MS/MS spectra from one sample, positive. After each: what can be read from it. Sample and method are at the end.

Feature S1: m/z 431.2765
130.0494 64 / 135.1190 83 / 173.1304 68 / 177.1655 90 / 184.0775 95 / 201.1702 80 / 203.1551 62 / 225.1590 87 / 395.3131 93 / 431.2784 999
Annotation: Tentative composition C24H40NaO5+. This scan alone may not settle the call. Observed at 332 s.

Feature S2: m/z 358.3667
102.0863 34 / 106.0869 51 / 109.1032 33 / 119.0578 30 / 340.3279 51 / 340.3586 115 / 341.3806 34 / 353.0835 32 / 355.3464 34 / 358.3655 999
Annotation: Ion formula C22H48NO2+; adduct and structure open. Observed at 367 s.

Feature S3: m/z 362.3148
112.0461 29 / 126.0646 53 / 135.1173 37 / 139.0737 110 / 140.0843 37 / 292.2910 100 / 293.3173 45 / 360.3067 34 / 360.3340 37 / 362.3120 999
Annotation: Tentative composition C20H41N3NaO+. Another ion of the same compound would help confirm this. Observed at 376 s.

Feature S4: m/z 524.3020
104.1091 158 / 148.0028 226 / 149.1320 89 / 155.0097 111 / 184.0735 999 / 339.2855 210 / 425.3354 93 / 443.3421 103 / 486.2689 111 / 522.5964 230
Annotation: Tentative composition C24H47NO9P+. This scan alone may not settle the call. Observed at 369 s.
Annotated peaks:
149.1320 C11H17+
155.0097 C3H8O5P+
184.0735 C5H15NO4P+

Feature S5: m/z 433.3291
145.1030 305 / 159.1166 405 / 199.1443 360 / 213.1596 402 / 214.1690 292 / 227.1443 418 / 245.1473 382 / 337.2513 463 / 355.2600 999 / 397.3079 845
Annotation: Tentative composition C27H45O4+. This scan alone may not settle the call. Observed at 368 s.

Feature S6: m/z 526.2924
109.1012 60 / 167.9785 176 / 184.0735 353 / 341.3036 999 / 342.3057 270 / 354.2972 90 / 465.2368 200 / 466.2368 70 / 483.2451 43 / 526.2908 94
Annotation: Tentative composition C27H45NO7P+. The call may need more than this one scan. Observed at 382 s.
Annotated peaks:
109.1012 C8H13+
184.0735 C5H15NO4P+
341.3036 C21H41O3+ (C6H4NO4P lost)
354.2972 C21H40NO3+ (C6H5O4P lost)
465.2368 C25H38O6P+ (C2H7NO lost)
466.2368 C24H37NO6P+ (C3H8O lost)
526.2908 C27H45NO7P+ precursor

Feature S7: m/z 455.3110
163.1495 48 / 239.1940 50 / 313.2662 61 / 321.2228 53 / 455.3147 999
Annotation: Tentative composition C29H43O4+. This scan alone may not settle the call. Observed at 362 s.

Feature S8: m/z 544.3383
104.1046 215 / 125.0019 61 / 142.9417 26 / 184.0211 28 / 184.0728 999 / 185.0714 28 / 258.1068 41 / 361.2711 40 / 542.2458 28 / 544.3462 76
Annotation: Probably LPC 20:4, C28H50NO7P, as [M+H]+. Observed at 348 s.
Annotated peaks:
184.0728 C5H15NO4P+

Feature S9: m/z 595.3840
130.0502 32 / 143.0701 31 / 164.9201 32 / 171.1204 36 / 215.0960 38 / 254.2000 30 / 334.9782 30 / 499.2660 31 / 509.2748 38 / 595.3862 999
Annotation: Tentative composition C31H56NaO9+. Another ion of the same compound would help confirm this. Observed at 388 s.

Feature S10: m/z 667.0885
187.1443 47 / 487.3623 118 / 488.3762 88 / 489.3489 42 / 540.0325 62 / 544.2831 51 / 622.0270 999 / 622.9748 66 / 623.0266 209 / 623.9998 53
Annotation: Losses from the precursor: C2H7N to 622.0270. No confident formula. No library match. Observed at 338 s.

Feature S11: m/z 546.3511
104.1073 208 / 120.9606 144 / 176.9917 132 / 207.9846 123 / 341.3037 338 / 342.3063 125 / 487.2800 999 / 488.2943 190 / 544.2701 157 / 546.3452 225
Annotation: A weak lead: LPC 18:0, C26H54NO7P, [M+Na]+. Observed at 385 s.
Annotated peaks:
104.1073 C5H14NO+
176.9917 C3H7NaO5P+
341.3037 C21H41O3+
487.2800 C23H45NaO7P+ (C3H9N lost)

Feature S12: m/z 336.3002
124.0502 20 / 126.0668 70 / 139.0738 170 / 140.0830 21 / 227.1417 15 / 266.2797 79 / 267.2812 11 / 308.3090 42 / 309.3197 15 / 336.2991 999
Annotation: Ion C20H38N3O+, likely [M+H]+ of C20H37N3O; structure open. Observed at 368 s.
Annotated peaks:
124.0502 C5H6N3O+
126.0668 C5H8N3O+
140.0830 C6H10N3O+ (C14H28 lost)
336.2991 C20H38N3O+ precursor

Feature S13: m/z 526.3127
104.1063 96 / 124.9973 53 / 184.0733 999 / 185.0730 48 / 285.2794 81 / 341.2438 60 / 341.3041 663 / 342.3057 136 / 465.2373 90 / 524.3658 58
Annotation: A weak lead: LPS 18:0, C24H48NO9P, [M+H]+. Observed at 383 s.
Annotated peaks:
104.1063 C5H14NO+
184.0733 C5H15NO4P+
285.2794 C18H37O2+
341.3041 C21H41O3+ (C3H8NO6P lost)

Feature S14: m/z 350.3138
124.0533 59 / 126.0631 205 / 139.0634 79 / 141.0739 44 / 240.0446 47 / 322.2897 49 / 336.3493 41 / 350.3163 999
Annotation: Tentative composition C21H40N3O+. This scan alone may not settle the call. Observed at 383 s.

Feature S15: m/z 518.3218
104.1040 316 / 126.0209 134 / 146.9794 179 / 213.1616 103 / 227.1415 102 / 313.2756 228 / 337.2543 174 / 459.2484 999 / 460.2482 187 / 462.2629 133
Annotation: Probably LPC 16:0, C24H50NO7P, as [M+Na]+. Observed at 353 s.
Annotated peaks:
459.2484 C21H41NaO7P+ (C3H9N lost)

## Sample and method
Source given for the study: animalia
Instrument: maXis
Preparation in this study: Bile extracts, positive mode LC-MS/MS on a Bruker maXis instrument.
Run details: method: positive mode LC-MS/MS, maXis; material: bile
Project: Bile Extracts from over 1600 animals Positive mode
Tags: Bile Acids, Animals, Bile Salts
